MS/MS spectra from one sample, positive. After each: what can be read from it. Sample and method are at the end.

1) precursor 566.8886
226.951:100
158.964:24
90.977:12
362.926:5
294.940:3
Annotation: Reads as inorganic or metal-containing ion. Confidence 0.80. RT 107 s.

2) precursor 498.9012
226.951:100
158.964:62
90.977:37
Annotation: Probably not a sample metabolite as such: salt cluster ion, C7H3O10F6Na6+. Confidence 0.96. RT 107 s.

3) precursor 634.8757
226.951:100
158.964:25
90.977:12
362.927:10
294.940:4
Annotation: Reads as inorganic or metal-containing ion. Confidence 0.80. RT 107 s.

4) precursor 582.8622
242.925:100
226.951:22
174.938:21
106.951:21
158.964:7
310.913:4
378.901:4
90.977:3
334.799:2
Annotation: Reads as inorganic or metal-containing ion. Confidence 0.80. RT 108 s.

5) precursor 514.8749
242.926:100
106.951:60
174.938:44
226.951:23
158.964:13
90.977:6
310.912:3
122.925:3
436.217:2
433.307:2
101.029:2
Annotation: Reads as inorganic or metal-containing ion. Confidence 0.80. RT 108 s.

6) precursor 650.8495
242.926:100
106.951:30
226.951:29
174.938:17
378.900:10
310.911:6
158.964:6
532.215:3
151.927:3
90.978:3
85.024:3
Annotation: Reads as inorganic or metal-containing ion. Confidence 0.80. RT 108 s.

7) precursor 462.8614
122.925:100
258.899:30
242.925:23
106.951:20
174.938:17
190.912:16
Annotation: Reads as inorganic or metal-containing ion. Confidence 0.80. RT 108 s.

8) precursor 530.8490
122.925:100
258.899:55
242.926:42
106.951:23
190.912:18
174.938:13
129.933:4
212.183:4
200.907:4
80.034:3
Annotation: Reads as inorganic or metal-containing ion. Confidence 0.80. RT 108 s.

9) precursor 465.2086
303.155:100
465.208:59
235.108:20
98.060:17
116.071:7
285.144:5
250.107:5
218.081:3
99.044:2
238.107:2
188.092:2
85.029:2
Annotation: Tentatively COC1=C(NC(CCC(N)=O)COC2OC(CO)C(O)C(O)C2O)CC(O)(CO)CC1=O or a related isomer (C19H32N2O11, [M+H]+). Confidence 0.51. RT 113 s.
Chance of each structure for C19H32N2O11 [M+H]+: COC1=C(NC(CCC(N)=O)COC2OC(CO)C(O)C(O)C2O)CC(O)(CO)CC1=O, p=0.38 | COC1=C(NC(CCC(N)=O)COC2C(CO)OC(O)C(O)C2O)CC(O)(CO)CC1=O, p=0.18 | COC1=C(NC(CO)CCC(N)=O)CC(CO)(OC2C(CO)OC(O)C(O)C2O)CC1=O, p=0.03 | something else, p=0.41
Peak formulas, by exact mass: 465.208: precursor | 303.155: C13H23N2O6+ | 285.144: C13H21N2O5+ | 250.107: C13H16NO4+ | 235.108: C12H15N2O3+ | 116.071: C5H10NO2+ | 98.060: C5H8NO+

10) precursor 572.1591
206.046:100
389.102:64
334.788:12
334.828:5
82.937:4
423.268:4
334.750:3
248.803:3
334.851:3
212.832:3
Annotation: Formula candidates: C24H30NO15+ 0.18. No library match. RT 115 s.

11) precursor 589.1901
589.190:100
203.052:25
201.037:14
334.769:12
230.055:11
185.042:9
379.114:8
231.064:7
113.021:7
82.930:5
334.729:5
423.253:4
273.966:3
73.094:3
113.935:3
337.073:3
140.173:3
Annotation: Likely formula C27H34O13 ([M+Na]+, ion C27H34NaO13+). Confidence 0.89. RT 287 s.
Peak formulas, by exact mass: 589.190: precursor | 379.114: C20H20NaO6+ | 337.073: C10H18NaO11+ | 231.064: C11H12NaO4+ | 230.055: C11H11NaO4+• | 203.052: C6H12NaO6+ | 201.037: C6H10NaO6+ | 185.042: C6H10NaO5+ | 113.021: C3H6NaO3+

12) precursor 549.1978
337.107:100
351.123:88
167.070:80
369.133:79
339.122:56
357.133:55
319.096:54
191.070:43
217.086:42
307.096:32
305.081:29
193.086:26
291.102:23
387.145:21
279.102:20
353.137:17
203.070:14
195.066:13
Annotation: Tentatively COc1cc(C2Oc3c(OC)cc(C=CC=O)cc3C2COC2OC(CO)C(O)C(O)C2O)cc(OC)c1O or a related isomer (C27H32O12, [M+H]+). Likely class: 2-arylbenzofuran flavonoids. Confidence 0.51. RT 301 s.
Chance of each structure for C27H32O12 [M+H]+: COc1cc(C2Oc3c(OC)cc(C=CC=O)cc3C2COC2OC(CO)C(O)C(O)C2O)cc(OC)c1O, p=0.29 | something else, p=0.71
Peak formulas, by exact mass: 387.145: C21H23O7+ | 369.133: C21H21O6+ | 357.133: C20H21O6+ | 353.137: C21H21O5+ | 351.123: C21H19O5+ | 339.122: C20H19O5+ | 337.107: C20H17O5+ | 307.096: C19H15O4+ | 291.102: C19H15O3+ | 279.102: C18H15O3+ | 217.086: C13H13O3+ | 203.070: C12H11O3+ | 195.066: C10H11O4+ | 193.086: C11H13O3+ | 191.070: C11H11O3+ | 167.070: C9H11O3+

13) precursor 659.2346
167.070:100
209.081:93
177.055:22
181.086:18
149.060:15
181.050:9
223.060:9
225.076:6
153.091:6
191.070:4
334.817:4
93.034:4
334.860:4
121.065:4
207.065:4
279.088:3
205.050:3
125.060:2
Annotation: Formula candidates: C33H39O14+ 0.70. If C33H39O14+: assigned ions: 225.076 C11H13O5+, 223.060 C11H11O5+, 209.081 C11H13O4+, 191.070 C11H11O3+, 181.086 C10H13O3+, 181.050 C9H9O4+, 177.055 C10H9O3+, 167.070 C9H11O3+, 153.091 C9H13O2+, 149.060 C9H9O2+, 93.034 C6H5O+. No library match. RT 363 s.

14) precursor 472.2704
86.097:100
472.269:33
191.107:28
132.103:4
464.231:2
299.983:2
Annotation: Ion formula probably C27H38NO6+. This scan alone may not settle the call. Confidence 0.78. RT 375 s.
Peak formulas, by exact mass: 472.269: precursor | 191.107: C12H15O2+ | 86.097: C5H12N+

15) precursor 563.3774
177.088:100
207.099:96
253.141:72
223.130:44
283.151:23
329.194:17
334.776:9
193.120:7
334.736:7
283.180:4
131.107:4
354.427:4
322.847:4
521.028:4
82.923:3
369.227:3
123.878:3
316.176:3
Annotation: Formula candidates: C27H56NaO10+ 0.15. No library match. RT 376 s.

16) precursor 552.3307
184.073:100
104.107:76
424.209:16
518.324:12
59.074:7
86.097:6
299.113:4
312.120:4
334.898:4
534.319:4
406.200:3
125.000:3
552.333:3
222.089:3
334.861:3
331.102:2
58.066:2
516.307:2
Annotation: A weak lead: LPC 18:2;O2, C26H50NO9P, [M+H]+. Confidence 0.90. RT 425 s.
Peak formulas, by exact mass: 552.333: precursor | 424.209: C18H35NO8P+ | 312.120: C11H23NO7P+ | 184.073: C5H15NO4P+ | 104.107: C5H14NO+ | 86.097: C5H12N+

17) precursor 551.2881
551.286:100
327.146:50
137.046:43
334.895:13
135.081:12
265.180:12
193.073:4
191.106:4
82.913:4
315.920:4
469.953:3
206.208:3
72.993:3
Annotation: Small ions: 137.046 C5H5N4O+, 135.081 C9H11O+, 72.993 C2HO3+. No confident formula. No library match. RT 438 s.

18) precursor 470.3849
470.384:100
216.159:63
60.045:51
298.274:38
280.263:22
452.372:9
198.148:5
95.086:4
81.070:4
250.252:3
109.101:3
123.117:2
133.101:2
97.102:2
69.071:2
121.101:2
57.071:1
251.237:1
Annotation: A weak lead: Cer 27:2;O4, C27H51NO5, [M+H]+. Confidence 0.57. RT 442 s.
Peak formulas, by exact mass: 470.384: precursor | 452.372: C27H50NO4+ loss of H2O | 298.274: C18H36NO2+ | 280.263: C18H34NO+ | 250.252: C17H32N+ | 216.159: C11H22NO3+ | 198.148: C11H20NO2+ | 109.101: C8H13+ | 95.086: C7H11+ | 81.070: C6H9+ | 60.045: C2H6NO+

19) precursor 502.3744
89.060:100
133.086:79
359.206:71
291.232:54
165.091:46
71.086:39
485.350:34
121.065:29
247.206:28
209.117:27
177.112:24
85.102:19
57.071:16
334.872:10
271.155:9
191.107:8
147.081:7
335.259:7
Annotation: Tentatively CCCCCCCCCc1ccc(OCCOCCOCCOCCOCCOCCO)cc1 or a related isomer (C27H48O7, [M+NH4]+). Likely class: Benzene and substituted derivatives. Confidence 0.51. RT 444 s.
Chance of each structure for C27H48O7 [M+NH4]+: CCCCCCC(C)(C)c1ccc(OCCOCCOCCOCCOCCOCCO)cc1, p=0.21 | CCCCCCCCCc1ccc(OCCOCCOCCOCCOCCOCCO)cc1, p=0.14 | something else, p=0.65
Peak formulas, by exact mass: 485.350: C27H49O7+ loss of NH3 | 359.206: C18H31O7+ | 271.155: C14H23O5+ | 247.206: C17H27O+ | 209.117: C12H17O3+ | 191.107: C12H15O2+ | 165.091: C10H13O2+ | 147.081: C10H11O+ | 121.065: C8H9O+ | 85.102: C6H13+ | 71.086: C5H11+ | 57.071: C4H9+

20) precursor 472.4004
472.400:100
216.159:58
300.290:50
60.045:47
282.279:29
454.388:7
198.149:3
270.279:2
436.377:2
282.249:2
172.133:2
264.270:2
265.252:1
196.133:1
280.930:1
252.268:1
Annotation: A weak lead: Cer 27:1;O4, C27H53NO5, [M+H]+. Confidence 0.66. RT 445 s.
Peak formulas, by exact mass: 472.400: precursor | 454.388: C27H52NO4+ loss of H2O | 300.290: C18H38NO2+ | 282.279: C18H36NO+ | 216.159: C11H22NO3+ | 198.149: C11H20NO2+ | 60.045: C2H6NO+

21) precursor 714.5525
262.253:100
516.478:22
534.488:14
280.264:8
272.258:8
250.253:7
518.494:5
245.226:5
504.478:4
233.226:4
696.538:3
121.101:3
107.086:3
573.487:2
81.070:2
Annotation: A weak lead: HexCer 34:2;O3, C40H75NO9, [M+H]+. Confidence 0.63. RT 454 s.
Peak formulas, by exact mass: 534.488: C34H64NO3+ | 518.494: C34H64NO2+ | 516.478: C34H62NO2+ | 280.264: C18H34NO+ | 272.258: C16H34NO2+ | 262.253: C18H32N+ | 250.253: C17H32N+ | 245.226: C18H29+

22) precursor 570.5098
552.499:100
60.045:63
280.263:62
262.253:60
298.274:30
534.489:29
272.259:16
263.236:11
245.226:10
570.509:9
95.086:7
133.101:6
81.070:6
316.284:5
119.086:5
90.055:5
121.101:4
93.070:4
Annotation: Likely formula C34H67NO5 ([M+H]+, ion C34H68NO5+). Confidence 1.00. RT 456 s.
Peak formulas, by exact mass: 570.509: precursor | 552.499: C34H66NO4+ loss of H2O | 534.489: C34H64NO3+ loss of 2 H2O | 316.284: C18H38NO3+ | 298.274: C18H36NO2+ | 280.263: C18H34NO+ | 272.259: C16H34NO2+ | 263.236: C18H31O+ | 262.253: C18H32N+ | 245.226: C18H29+ | 133.101: C10H13+ | 121.101: C9H13+ | 119.086: C9H11+ | 95.086: C7H11+ | 93.070: C7H9+ | 90.055: C3H8NO2+ | 81.070: C6H9+ | 60.045: C2H6NO+

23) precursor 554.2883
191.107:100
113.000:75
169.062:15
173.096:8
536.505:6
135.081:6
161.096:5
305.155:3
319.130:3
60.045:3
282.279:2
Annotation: Ion formula probably C28H45NO8P+. Confidence 0.54. RT 467 s.
Peak formulas, by exact mass: 191.107: C12H15O2+ | 173.096: C12H13O+ | 169.062: C5H14O4P+ | 161.096: C11H13O+ | 135.081: C9H11O+ | 113.000: CH6O4P+

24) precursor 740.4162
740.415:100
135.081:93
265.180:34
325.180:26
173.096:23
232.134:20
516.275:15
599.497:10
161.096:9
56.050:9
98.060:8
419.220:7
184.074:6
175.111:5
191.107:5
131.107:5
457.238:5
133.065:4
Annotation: Ion formula probably C45H58NO8+. Confidence 0.59. RT 467 s.
Peak formulas, by exact mass: 740.415: precursor | 516.275: C32H38NO5+ | 457.238: C30H33O4+ | 419.220: C27H31O4+ | 325.180: C21H25O3+ | 265.180: C16H25O3+ | 232.134: C14H18NO2+ | 191.107: C12H15O2+ | 175.111: C12H15O+ | 173.096: C12H13O+ | 161.096: C11H13O+ | 135.081: C9H11O+ | 133.065: C9H9O+ | 131.107: C7H15O2+ | 98.060: C5H8NO+ | 56.050: C3H6N+

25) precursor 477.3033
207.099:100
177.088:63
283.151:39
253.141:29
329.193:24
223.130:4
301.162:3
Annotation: No confident formula. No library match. RT 468 s.

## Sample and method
Sample origin: Cirsium pitcheri
MS platform: Orbitrap Fusion
Study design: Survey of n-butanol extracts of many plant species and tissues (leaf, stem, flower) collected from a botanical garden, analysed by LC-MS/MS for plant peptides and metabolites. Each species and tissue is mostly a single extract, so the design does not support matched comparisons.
Setting: botanical garden, adult live plants
Material: flower
Title: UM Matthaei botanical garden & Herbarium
